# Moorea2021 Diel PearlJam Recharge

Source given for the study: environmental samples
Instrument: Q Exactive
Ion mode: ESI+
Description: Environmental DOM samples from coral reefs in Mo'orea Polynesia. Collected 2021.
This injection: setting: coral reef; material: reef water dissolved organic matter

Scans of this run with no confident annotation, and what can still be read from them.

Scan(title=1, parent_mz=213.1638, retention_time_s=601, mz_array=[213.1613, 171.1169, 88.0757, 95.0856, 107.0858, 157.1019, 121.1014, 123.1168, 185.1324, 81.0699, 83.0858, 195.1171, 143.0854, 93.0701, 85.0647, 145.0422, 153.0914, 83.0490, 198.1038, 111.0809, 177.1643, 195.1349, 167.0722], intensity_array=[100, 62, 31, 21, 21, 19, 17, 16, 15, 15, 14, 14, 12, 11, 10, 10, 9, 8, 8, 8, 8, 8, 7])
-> Neutral losses: C2H4 to 185.1324, C3H6 to 171.1169, C4H8 to 157.1019. By mass alone: 171.1169 C13H15+, 157.1019 C12H13+, 143.0854 C11H11+, 121.1014 C9H13+, 107.0858 C8H11+, 95.0856 C7H11+, 93.0701 C7H9+, 83.0858 C6H11+, 81.0699 C6H9+.

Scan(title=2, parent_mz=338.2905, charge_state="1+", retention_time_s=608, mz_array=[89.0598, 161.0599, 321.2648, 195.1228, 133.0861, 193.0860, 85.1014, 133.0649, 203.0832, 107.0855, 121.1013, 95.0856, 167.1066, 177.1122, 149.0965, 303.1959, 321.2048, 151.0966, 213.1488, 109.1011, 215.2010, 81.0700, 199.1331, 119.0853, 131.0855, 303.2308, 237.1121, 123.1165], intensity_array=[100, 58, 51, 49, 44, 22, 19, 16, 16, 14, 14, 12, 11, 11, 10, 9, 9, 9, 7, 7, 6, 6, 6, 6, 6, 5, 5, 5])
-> Neutral losses: NH3 to 321.2648. By mass alone: 151.0966 C6H15O4+, 133.0861 C6H13O3+, 131.0855 C10H11+, 123.1165 C9H15+, 121.1013 C9H13+, 119.0853 C9H11+, 109.1011 C8H13+, 107.0855 C8H11+, 95.0856 C7H11+, 89.0598 C4H9O2+, 85.1014 C6H13+, 81.0700 C6H9+. Often a marker: 133.0861 (polyethylene glycol unit), 89.0598 (polyethylene glycol unit); isomers are possible.

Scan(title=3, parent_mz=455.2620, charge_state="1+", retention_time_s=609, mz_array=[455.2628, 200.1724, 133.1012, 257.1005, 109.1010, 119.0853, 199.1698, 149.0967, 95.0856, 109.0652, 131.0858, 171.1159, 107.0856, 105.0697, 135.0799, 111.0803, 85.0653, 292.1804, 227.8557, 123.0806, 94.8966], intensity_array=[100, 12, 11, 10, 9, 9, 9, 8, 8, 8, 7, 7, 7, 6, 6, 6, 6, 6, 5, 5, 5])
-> C22H40NaO8+; most likely C22H40O8 as [M+Na]+. No structure assigned. Another ion of the same compound would help confirm this.
Peak assignments: 85.0653 = C5H9O+ | 95.0856 = C7H11+ | 105.0697 = C8H9+ | 107.0856 = C8H11+ | 109.0652 = C7H9O+ | 109.1010 = C8H13+ | 111.0803 = C7H11O+ | 119.0853 = C9H11+ | 123.0806 = C8H11O+ | 131.0858 = C10H11+ | 133.1012 = C10H13+ | 135.0799 = C9H11O+ | 149.0967 = C10H13O+ | 199.1698 = C12H23O2+ | 257.1005 = C10H18NaO6+ (C12H22O2 lost) | 455.2628 = C22H40NaO8+ precursor

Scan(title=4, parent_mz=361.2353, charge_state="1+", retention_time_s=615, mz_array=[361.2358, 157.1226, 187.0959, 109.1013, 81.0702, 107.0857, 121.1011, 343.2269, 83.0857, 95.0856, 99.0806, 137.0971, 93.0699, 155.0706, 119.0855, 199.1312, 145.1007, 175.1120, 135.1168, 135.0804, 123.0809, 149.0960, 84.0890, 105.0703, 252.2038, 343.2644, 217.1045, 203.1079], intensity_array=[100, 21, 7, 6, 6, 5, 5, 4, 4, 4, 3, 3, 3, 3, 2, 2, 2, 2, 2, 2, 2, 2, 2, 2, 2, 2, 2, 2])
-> Tentative composition C20H34NaO4+.
Peak assignments: 81.0702 = C6H9+ | 83.0857 = C6H11+ | 93.0699 = C7H9+ | 95.0856 = C7H11+ | 99.0806 = C6H11O+ | 105.0703 = C8H9+ | 107.0857 = C8H11+ | 109.1013 = C8H13+ | 119.0855 = C9H11+ | 121.1011 = C9H13+ | 123.0809 = C8H11O+ | 135.0804 = C9H11O+ | 135.1168 = C10H15+ | 137.0971 = C9H13O+ | 145.1007 = C11H13+ | 149.0960 = C10H13O+ | 155.0706 = C8H11O3+ | 157.1226 = C9H17O2+ | 175.1120 = C12H15O+ (C8H19NaO3 lost) | 187.0959 = C9H15O4+ (C11H19Na lost) | 199.1312 = C9H20NaO3+ (C11H14O lost) | 361.2358 = C20H34NaO4+ precursor

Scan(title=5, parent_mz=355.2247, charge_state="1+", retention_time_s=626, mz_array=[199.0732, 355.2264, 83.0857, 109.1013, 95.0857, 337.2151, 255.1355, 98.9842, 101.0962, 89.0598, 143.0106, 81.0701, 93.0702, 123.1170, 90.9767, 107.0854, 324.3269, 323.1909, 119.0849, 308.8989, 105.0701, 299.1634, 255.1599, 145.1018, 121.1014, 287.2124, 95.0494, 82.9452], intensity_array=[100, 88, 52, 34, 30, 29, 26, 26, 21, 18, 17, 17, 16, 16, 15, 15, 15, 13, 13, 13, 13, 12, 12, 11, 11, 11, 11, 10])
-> Tentative composition C21H32NaO3+. A better scan would help confirm this.
Peak assignments: 81.0701 = C6H9+ | 83.0857 = C6H11+ | 93.0702 = C7H9+ | 95.0494 = C6H7O+ | 95.0857 = C7H11+ | 101.0962 = C6H13O+ | 105.0701 = C8H9+ | 107.0854 = C8H11+ | 109.1013 = C8H13+ | 119.0849 = C9H11+ | 121.1014 = C9H13+ | 123.1170 = C9H15+ | 143.0106 = C7H4NaO2+ | 145.1018 = C11H13+ | 199.0732 = C11H12NaO2+ (C10H20O lost) | 255.1355 = C15H20NaO2+ (C6H12O lost) | 337.2151 = C21H30NaO2+ (H2O lost) | 355.2264 = C21H32NaO3+ precursor

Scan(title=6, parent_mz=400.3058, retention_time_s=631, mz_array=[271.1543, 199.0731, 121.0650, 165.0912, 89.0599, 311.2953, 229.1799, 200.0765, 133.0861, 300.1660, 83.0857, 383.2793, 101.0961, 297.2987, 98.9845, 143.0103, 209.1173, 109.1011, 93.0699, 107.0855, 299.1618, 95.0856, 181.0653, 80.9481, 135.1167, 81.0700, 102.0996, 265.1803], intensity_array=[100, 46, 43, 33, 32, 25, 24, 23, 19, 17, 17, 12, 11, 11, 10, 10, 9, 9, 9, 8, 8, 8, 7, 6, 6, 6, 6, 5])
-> [M+NH4]+ of C22H38O5; a weak lead is Triton X-45(n=4), CC(C)(C)CC(C)(C)c1ccc(OCCOCCOCCOCCO)cc1 or something close to it.
Structure candidates for C22H38O5 [M+NH4]+, most likely first: 0.35 Triton X-45(n=4), CC(C)(C)CC(C)(C)c1ccc(OCCOCCOCCOCCO)cc1 | 0.65 something else
Peak assignments: 81.0700 = C6H9+ | 83.0857 = C6H11+ | 93.0699 = C7H9+ | 95.0856 = C7H11+ | 101.0961 = C6H13O+ | 107.0855 = C8H11+ | 109.1011 = C8H13+ | 121.0650 = C8H9O+ | 135.1167 = C10H15+ | 165.0912 = C10H13O2+ | 209.1173 = C12H17O3+ (C10H25NO2 lost) | 229.1799 = C13H25O3+ (C9H17NO2 lost) | 271.1543 = C14H23O5+ (C8H19N lost) | 311.2953 = C20H39O2+ (C2H3NO3 lost) | 383.2793 = C22H39O5+ (NH3 lost)

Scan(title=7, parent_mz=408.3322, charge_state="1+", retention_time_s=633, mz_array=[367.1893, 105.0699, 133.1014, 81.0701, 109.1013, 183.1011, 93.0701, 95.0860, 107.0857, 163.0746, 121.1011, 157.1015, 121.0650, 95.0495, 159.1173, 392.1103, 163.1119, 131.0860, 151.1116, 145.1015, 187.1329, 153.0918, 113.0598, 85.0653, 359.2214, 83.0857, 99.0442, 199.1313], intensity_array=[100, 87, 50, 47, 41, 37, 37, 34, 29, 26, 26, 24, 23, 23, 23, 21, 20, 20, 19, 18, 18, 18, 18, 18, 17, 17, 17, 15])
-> By mass alone: 163.1119 C11H15O+, 159.1173 C12H15+, 157.1015 C12H13+, 151.1116 C10H15O+, 145.1015 C11H13+, 133.1014 C10H13+, 131.0860 C10H11+, 121.1011 C9H13+, 121.0650 C8H9O+, 113.0598 C6H9O2+, 109.1013 C8H13+, 107.0857 C8H11+, 105.0699 C8H9+, 99.0442 C5H7O2+, 95.0860 C7H11+, 95.0495 C6H7O+, 93.0701 C7H9+, 85.0653 C5H9O+, 83.0857 C6H11+, 81.0701 C6H9+.

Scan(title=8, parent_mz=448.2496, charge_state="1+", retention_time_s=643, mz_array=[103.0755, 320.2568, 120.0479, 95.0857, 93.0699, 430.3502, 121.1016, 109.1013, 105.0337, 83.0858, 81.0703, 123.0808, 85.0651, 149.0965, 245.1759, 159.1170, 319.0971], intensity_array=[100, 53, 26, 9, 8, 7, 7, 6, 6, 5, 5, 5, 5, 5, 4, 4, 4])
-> By mass alone: 123.0808 C8H11O+, 121.1016 C9H13+, 109.1013 C8H13+, 103.0755 C5H11O2+, 95.0857 C7H11+, 93.0699 C7H9+, 83.0858 C6H11+, 81.0703 C6H9+.

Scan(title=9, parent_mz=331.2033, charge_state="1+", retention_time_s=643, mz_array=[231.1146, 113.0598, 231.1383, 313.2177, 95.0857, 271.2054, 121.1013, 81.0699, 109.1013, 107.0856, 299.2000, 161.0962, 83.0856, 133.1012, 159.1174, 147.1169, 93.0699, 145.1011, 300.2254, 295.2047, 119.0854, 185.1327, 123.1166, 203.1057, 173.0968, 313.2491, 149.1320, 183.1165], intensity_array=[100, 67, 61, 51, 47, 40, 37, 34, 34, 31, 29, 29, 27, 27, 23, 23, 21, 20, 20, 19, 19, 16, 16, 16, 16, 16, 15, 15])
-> By mass alone: 159.1174 C12H15+, 147.1169 C11H15+, 145.1011 C11H13+, 133.1012 C10H13+, 123.1166 C9H15+, 121.1013 C9H13+, 119.0854 C9H11+, 113.0598 C6H9O2+, 109.1013 C8H13+, 107.0856 C8H11+, 95.0857 C7H11+, 93.0699 C7H9+, 83.0856 C6H11+, 81.0699 C6H9+. Formula candidates: C17H32O4P+ (77% of fragment height).

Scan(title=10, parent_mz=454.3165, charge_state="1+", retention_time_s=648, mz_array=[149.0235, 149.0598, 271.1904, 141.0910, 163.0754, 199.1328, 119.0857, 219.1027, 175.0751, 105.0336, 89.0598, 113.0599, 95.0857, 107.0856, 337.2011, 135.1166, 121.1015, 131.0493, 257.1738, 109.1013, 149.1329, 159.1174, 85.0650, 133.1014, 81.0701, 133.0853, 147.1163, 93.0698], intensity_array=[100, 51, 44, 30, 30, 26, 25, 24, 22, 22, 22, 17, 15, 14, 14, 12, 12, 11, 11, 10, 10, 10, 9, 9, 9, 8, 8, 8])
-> C25H44NO6+; most likely C25H40O6 as [M+NH4]+. No structure assigned.
Peak assignments: 81.0701 = C6H9+ | 85.0650 = C5H9O+ | 93.0698 = C7H9+ | 95.0857 = C7H11+ | 105.0336 = C7H5O+ | 107.0856 = C8H11+ | 109.1013 = C8H13+ | 113.0599 = C6H9O2+ | 119.0857 = C9H11+ | 121.1015 = C9H13+ | 131.0493 = C9H7O+ | 133.1014 = C10H13+ | 135.1166 = C10H15+ | 141.0910 = C8H13O2+ | 147.1163 = C11H15+ | 149.0235 = C8H5O3+ | 149.0598 = C9H9O2+ | 149.1329 = C11H17+ | 159.1174 = C12H15+ | 163.0754 = C10H11O2+ | 175.0751 = C11H11O2+ | 199.1328 = C11H19O3+ | 219.1027 = C13H15O3+ | 271.1904 = C15H27O4+ (C10H17NO2 lost) | 337.2011 = C19H29O5+ (C6H15NO lost)

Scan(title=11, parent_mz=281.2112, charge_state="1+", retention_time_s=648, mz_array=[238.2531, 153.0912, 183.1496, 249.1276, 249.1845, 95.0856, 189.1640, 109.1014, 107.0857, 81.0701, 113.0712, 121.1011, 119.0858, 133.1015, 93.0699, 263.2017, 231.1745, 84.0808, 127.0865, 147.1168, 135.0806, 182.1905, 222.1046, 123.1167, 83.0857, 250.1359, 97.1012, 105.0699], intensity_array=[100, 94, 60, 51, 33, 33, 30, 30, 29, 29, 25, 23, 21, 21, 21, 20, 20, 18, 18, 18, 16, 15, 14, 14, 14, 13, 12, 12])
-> Neutral losses: H2O to 263.2017, CH4O to 249.1845. By mass alone: 153.0912 C9H13O2+, 147.1168 C11H15+, 135.0806 C9H11O+, 133.1015 C10H13+, 123.1167 C9H15+, 121.1011 C9H13+, 119.0858 C9H11+, 109.1014 C8H13+, 107.0857 C8H11+, 105.0699 C8H9+, 97.1012 C7H13+, 95.0856 C7H11+, 93.0699 C7H9+, 83.0857 C6H11+, 81.0701 C6H9+.

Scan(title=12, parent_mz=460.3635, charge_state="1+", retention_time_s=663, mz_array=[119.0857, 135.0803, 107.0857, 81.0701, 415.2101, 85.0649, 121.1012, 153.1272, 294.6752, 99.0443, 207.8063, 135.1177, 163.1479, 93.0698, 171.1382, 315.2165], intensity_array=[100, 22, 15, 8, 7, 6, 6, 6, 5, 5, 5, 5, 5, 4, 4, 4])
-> Tentative composition C25H50NO6+. Another ion of the same compound would help confirm this.
Peak assignments: 81.0701 = C6H9+ | 85.0649 = C5H9O+ | 93.0698 = C7H9+ | 99.0443 = C5H7O2+ | 107.0857 = C8H11+ | 119.0857 = C9H11+ | 121.1012 = C9H13+ | 135.0803 = C9H11O+ | 135.1177 = C10H15+ | 153.1272 = C10H17O+ | 163.1479 = C12H19+ | 171.1382 = C10H19O2+ | 315.2165 = C17H31O5+ (C8H19NO lost)

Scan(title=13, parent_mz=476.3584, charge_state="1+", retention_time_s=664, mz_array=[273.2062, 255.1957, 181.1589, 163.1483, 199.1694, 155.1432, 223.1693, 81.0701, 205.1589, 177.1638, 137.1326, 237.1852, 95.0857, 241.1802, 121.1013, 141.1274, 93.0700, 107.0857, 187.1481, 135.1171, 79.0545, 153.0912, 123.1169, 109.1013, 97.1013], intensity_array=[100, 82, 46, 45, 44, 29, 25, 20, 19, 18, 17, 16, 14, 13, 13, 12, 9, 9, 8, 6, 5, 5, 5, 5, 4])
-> C25H50NO7+; most likely C25H46O7 as [M+NH4]+. No structure assigned.
Peak assignments: 79.0545 = C6H7+ | 81.0701 = C6H9+ | 93.0700 = C7H9+ | 95.0857 = C7H11+ | 97.1013 = C7H13+ | 107.0857 = C8H11+ | 109.1013 = C8H13+ | 121.1013 = C9H13+ | 123.1169 = C9H15+ | 135.1171 = C10H15+ | 137.1326 = C10H17+ | 141.1274 = C9H17O+ | 153.0912 = C9H13O2+ | 155.1432 = C10H19O+ | 163.1483 = C12H19+ | 177.1638 = C13H21+ | 181.1589 = C12H21O+ | 187.1481 = C14H19+ | 199.1694 = C12H23O2+ | 205.1589 = C14H21O+ | 223.1693 = C14H23O2+ | 237.1852 = C15H25O2+ | 241.1802 = C14H25O3+ | 255.1957 = C15H27O3+ | 273.2062 = C15H29O4+

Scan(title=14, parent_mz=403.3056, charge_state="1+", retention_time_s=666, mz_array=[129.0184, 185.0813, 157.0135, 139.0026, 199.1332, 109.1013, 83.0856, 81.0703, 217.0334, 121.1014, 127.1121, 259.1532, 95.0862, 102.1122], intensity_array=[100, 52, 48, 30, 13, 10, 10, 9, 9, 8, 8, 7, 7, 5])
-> C22H43O6+; most likely C22H42O6 as [M+H]+. No structure assigned. A better scan would help confirm this.
Peak assignments: 81.0703 = C6H9+ | 83.0856 = C6H11+ | 95.0862 = C7H11+ | 109.1013 = C8H13+ | 121.1014 = C9H13+ | 127.1121 = C8H15O+ | 129.0184 = C5H5O4+ | 185.0813 = C9H13O4+ | 199.1332 = C11H19O3+

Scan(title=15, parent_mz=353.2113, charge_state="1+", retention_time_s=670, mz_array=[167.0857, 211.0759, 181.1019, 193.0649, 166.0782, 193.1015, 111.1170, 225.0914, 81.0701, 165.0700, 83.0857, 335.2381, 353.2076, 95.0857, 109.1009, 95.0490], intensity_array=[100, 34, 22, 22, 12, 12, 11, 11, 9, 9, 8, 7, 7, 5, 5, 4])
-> C23H29O3+; most likely C23H28O3 as [M+H]+. No structure assigned.
Peak assignments: 81.0701 = C6H9+ | 83.0857 = C6H11+ | 95.0490 = C6H7O+ | 95.0857 = C7H11+ | 109.1009 = C8H13+ | 111.1170 = C8H15+ | 165.0700 = C13H9+ (C10H20O3 lost) | 166.0782 = C13H10+• | 167.0857 = C13H11+ (C10H18O3 lost) | 181.1019 = C14H13+ (C9H16O3 lost) | 193.0649 = C14H9O+ (C9H20O2 lost) | 193.1015 = C15H13+ (C8H16O3 lost) | 211.0759 = C14H11O2+ (C9H18O lost) | 225.0914 = C15H13O2+ (C8H16O lost) | 353.2076 = C23H29O3+ precursor

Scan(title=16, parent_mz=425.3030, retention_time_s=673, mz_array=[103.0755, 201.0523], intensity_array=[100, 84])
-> Tentative composition C26H42NaO3+. Another ion of the same compound would help confirm this.
Peak assignments: 103.0755 = C5H11O2+ | 201.0523 = C10H10NaO3+

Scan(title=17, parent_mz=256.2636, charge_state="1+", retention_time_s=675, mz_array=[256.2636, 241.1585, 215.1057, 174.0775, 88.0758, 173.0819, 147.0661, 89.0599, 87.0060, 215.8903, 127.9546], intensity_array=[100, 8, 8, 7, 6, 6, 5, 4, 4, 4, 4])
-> Tentative composition C16H34NO+.

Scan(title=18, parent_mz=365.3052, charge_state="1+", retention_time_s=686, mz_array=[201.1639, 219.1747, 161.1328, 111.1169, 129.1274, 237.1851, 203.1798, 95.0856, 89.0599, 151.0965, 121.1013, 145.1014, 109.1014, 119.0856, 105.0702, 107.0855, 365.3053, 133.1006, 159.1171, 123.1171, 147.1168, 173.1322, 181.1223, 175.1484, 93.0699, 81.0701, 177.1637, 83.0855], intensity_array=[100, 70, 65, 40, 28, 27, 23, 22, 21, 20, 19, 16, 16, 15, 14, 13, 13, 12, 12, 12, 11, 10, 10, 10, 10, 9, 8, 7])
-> C23H41O3+; most likely C23H40O3 as [M+H]+. No structure assigned.
Peak assignments: 81.0701 = C6H9+ | 83.0855 = C6H11+ | 93.0699 = C7H9+ | 95.0856 = C7H11+ | 105.0702 = C8H9+ | 107.0855 = C8H11+ | 109.1014 = C8H13+ | 111.1169 = C8H15+ | 119.0856 = C9H11+ | 121.1013 = C9H13+ | 123.1171 = C9H15+ | 129.1274 = C8H17O+ | 133.1006 = C10H13+ | 145.1014 = C11H13+ | 147.1168 = C11H15+ | 159.1171 = C12H15+ | 161.1328 = C12H17+ | 173.1322 = C13H17+ (C10H24O3 lost) | 175.1484 = C13H19+ (C10H22O3 lost) | 177.1637 = C13H21+ (C10H20O3 lost) | 181.1223 = C11H17O2+ (C12H24O lost) | 203.1798 = C15H23+ (C8H18O3 lost) | 219.1747 = C15H23O+ (C8H18O2 lost) | 237.1851 = C15H25O2+ (C8H16O lost) | 365.3053 = C23H41O3+ precursor
